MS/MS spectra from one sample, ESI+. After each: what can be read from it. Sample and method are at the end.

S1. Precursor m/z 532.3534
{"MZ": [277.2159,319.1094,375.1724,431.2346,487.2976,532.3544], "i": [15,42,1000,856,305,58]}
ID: Neutral losses: C2H7N to 487.2976. Tentative formulas, best first: C31H51NO4P+ 0.41. RT = 13.7 min

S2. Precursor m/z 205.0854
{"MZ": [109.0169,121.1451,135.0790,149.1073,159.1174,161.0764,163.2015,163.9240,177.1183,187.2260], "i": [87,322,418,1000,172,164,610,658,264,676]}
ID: Ion formula C12H13O3+; adduct and structure open. A better scan would help confirm this. Some main peaks are unassigned, so the spectrum may be mixed. RT = 13.5 min

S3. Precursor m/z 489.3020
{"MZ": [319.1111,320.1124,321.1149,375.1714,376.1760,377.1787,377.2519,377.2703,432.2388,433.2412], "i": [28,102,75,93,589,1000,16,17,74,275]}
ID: Tentative composition C29H44O4P+. What was isolated is the M+2 isotope of that ion. RT = 13.6 min

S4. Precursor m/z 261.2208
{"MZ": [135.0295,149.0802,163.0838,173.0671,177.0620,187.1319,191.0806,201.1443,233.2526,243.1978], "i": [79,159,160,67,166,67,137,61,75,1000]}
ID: Ion formula C18H29O+; adduct and structure open. A better scan would help confirm this. Some main peaks are unassigned, so the spectrum may be mixed. RT = 14.3 min

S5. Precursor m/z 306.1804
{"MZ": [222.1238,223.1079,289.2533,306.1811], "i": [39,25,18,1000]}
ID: Tentative composition C16H24N3O3+. A better scan would help confirm this. (p = 0.73). RT = 14.0 min.
Peak formulas, by exact mass: m/z 222.1238 C11H16N3O2+ (loss of C5H8O); m/z 223.1079 C11H15N2O3+ (loss of C5H9N); m/z 306.1811 C16H24N3O3+ (precursor)

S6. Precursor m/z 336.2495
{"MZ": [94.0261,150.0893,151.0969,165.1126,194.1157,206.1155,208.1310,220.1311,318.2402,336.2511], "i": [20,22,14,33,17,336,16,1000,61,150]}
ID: Tentative composition C18H35NNaO3+. Another ion of the same compound would help confirm this. (p = 0.62). RT = 13.4 min.
Peak formulas, by exact mass: m/z 206.1155 C10H17NNaO2+ (loss of C8H18O); m/z 220.1311 C11H19NNaO2+ (loss of C7H16O); m/z 318.2402 C18H33NNaO2+ (loss of H2O); m/z 336.2511 C18H35NNaO3+ (precursor)

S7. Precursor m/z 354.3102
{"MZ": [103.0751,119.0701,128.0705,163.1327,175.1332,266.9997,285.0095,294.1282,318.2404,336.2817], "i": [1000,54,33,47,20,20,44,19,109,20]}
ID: Reads as siloxane background ion. A better scan would help confirm this. (p = 0.93). RT = 15.1 min

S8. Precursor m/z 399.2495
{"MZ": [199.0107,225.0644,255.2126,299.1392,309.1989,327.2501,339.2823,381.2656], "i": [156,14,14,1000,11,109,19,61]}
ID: Ion formula C18H40O7P+; adduct and structure open. A better scan would help confirm this. Some main peaks are unassigned, so the spectrum may be mixed. RT = 14.6 min

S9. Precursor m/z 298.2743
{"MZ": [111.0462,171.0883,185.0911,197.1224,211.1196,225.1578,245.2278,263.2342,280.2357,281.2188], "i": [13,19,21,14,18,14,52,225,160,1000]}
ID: Tentative composition C18H36NO2+. Some main peaks are unassigned, so the spectrum may be mixed. RT = 13.4 min

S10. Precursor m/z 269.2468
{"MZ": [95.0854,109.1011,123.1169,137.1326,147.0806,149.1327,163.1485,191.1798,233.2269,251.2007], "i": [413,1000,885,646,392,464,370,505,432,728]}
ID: Ion C17H33O2+, likely [M+H]+ of C17H32O2; structure open. (p = 0.85). RT = 13.3 min.
Peak formulas, by exact mass: m/z 95.0854 C7H11+ (loss of C10H22O2); m/z 109.1011 C8H13+ (loss of C9H20O2); m/z 123.1169 C9H15+ (loss of C8H18O2); m/z 137.1326 C10H17+ (loss of C7H16O2); m/z 191.1798 C14H23+ (loss of C3H10O2); m/z 233.2269 C17H29+ (loss of 2 H2O)

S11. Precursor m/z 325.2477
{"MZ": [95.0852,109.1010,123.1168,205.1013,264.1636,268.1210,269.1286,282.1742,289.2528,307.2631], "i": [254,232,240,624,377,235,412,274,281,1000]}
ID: Tentative composition C18H33N2O3+. A better scan would help confirm this. RT = 14.4 min

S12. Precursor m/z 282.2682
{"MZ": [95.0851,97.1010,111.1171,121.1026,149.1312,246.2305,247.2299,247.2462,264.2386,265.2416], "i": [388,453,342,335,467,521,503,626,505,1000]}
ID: Neutral losses: NH3 to 265.2416. RT = 13.1 min

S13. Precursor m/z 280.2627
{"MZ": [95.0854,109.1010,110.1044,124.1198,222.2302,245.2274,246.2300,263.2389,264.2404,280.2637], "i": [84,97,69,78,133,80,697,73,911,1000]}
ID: Ion formula C18H34NO+; adduct and structure open. A better scan would help confirm this. Some main peaks are unassigned, so the spectrum may be mixed. RT = 13.3 min

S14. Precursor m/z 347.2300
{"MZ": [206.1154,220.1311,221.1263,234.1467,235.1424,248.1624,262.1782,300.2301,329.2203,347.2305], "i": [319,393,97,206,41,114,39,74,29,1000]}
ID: Tentative composition C18H32N2NaO3+. (p = 0.56). RT = 14.7 min.
Peak formulas, by exact mass: m/z 206.1154 C10H17NNaO2+ (loss of C8H15NO); m/z 220.1311 C11H19NNaO2+ (loss of C7H13NO); m/z 221.1263 C10H18N2NaO2+ (loss of C8H14O); m/z 234.1467 C12H21NNaO2+ (loss of C6H11NO); m/z 235.1424 C11H20N2NaO2+ (loss of C7H12O); m/z 248.1624 C13H23NNaO2+ (loss of C5H9NO); m/z 262.1782 C14H25NNaO2+ (loss of C4H7NO); m/z 329.2203 C18H30N2NaO2+ (loss of H2O); m/z 347.2305 C18H32N2NaO3+ (precursor)

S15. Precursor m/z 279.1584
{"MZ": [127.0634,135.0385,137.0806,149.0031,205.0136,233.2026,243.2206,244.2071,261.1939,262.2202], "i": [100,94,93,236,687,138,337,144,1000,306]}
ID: Tentative composition C16H23O4+. Some main peaks are unassigned, so the spectrum may be mixed. RT = 14.3 min

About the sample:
Sample origin: Homo sapiens
MS platform: LTQ Orbitrap Velos
Preparation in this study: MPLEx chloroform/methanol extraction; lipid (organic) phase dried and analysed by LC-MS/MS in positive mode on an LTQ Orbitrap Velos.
This injection: treatment: MERS-CoV delta4b mutant infection; material: Calu-3 2B4 cells; time: 3 hours; method: lipidomics, positive mode
Project: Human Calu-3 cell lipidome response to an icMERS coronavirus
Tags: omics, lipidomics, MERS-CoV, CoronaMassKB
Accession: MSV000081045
